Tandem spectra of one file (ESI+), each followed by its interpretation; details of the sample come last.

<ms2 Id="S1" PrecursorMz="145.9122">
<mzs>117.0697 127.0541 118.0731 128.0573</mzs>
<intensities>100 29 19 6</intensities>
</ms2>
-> Formula: undetermined. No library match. RT 472 s.

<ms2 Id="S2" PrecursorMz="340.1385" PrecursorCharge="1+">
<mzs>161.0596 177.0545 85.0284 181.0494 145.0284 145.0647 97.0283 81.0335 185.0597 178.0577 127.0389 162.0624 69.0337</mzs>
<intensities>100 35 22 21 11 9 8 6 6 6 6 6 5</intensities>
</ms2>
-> Ion formula probably C16H22NO7+. Confidence 0.78. RT 471 s.
Peaks: 69.0337 C4H5O+; 81.0335 C5H5O+; 85.0284 C4H5O2+; 97.0283 C5H5O2+; 127.0389 C6H7O3+; 145.0284 C9H5O2+; 145.0647 C10H9O+; 161.0596 C10H9O2+; 177.0545 C10H9O3+; 181.0494 C9H9O4+; 185.0597 C12H9O2+

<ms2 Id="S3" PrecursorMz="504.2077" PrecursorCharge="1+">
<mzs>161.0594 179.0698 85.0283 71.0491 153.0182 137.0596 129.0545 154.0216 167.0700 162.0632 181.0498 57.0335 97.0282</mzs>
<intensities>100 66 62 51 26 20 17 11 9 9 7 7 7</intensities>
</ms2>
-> Ion formula probably C22H34NO12+. Confidence 0.58. RT 477 s.
Peaks: 57.0335 C3H5O+; 71.0491 C4H7O+; 85.0283 C4H5O2+; 97.0282 C5H5O2+; 129.0545 C6H9O3+; 137.0596 C8H9O2+; 153.0182 C7H5O4+; 161.0594 C10H9O2+; 167.0700 C9H11O3+; 179.0698 C10H11O3+; 181.0498 C9H9O4+
Possible structures (probability): C=CCc1cc2c(cc1OC1OC(COC3OC(C)C(O)C(O)C3O)C(O)C(O)C1O)OCO2 as [M+NH4]+ (11%); CC1OC(OC2C(O)C(CO)OC(OCCCCc3ccc([N+](=O)[O-])cc3)C2O)C(O)C(O)C1O as [M+H]+ (4%); none of these (85%)

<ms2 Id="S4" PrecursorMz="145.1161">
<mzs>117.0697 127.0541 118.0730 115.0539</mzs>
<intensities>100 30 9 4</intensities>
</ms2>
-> Formula: undetermined. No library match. RT 469 s.

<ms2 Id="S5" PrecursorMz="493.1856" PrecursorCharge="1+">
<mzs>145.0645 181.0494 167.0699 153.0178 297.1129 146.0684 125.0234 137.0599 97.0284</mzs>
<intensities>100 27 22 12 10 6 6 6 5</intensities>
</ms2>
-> Ion formula probably C28H29O8+. Another ion of the same compound would help confirm this. Confidence 0.84. RT 475 s.
Peaks: 97.0284 C5H5O2+; 125.0234 C6H5O3+; 137.0599 C8H9O2+; 145.0645 C10H9O+; 153.0178 C7H5O4+; 167.0699 C9H11O3+; 181.0494 C9H9O4+

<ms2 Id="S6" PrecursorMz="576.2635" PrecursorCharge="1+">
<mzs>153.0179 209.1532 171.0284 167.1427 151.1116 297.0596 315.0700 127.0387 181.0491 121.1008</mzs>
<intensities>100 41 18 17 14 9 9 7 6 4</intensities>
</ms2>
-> Likely formula C26H38O13 ([M+NH4]+, ion C26H42NO13+). Confidence 0.76. RT 471 s.
Peaks: 121.1008 C9H13+; 127.0387 C6H7O3+; 151.1116 C10H15O+; 153.0179 C7H5O4+; 167.1427 C11H19O+; 171.0284 C7H7O5+; 181.0491 C9H9O4+; 209.1532 C13H21O2+; 297.0596 C13H13O8+; 315.0700 C13H15O9+
Possible structures for C26H38O13 [M+NH4]+ (probability): CC(C=CC1(O)C(C)(C)CC(O)CC1(C)O)OC1OC(COC(=O)c2cc(O)c(O)c(O)c2)C(O)C(O)C1O (20%); none of these (80%)

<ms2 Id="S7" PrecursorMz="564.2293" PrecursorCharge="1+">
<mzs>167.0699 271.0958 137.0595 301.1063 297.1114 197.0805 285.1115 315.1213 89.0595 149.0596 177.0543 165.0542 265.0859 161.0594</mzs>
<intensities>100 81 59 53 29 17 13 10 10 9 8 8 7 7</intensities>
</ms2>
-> Low-mass fragments fit 137.0595 C8H9O2+, 89.0595 C4H9O2+. Formula: undetermined. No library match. RT 470 s.

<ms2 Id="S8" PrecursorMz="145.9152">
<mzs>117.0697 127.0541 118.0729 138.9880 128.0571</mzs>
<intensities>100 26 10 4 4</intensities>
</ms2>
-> Formula: undetermined. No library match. RT 474 s.

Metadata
Organisms in the study include: Aspergillaceae sp., Meruliaceae sp.
Acquired on: Q Exactive Plus
Study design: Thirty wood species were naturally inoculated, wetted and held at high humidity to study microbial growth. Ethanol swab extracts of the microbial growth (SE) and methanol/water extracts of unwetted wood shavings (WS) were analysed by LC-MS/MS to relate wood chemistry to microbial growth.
Extract: 50/50 methanol/water
Material: unwetted wood shavings
Project: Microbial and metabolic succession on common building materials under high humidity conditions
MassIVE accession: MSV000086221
